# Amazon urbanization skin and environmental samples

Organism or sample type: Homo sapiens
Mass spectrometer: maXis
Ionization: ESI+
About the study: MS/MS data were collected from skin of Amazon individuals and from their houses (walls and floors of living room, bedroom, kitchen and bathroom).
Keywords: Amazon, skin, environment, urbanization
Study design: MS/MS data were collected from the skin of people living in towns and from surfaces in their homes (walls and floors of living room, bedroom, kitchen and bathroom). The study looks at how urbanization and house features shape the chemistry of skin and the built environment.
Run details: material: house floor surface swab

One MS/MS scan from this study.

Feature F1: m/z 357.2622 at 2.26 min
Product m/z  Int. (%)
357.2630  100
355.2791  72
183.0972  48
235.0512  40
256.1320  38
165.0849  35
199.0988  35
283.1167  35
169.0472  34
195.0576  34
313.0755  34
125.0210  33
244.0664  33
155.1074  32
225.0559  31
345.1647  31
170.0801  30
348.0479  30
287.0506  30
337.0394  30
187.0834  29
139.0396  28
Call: Low-mass fragments fit 155.1074 C9H15O2+, 139.0396 C7H7O3+.
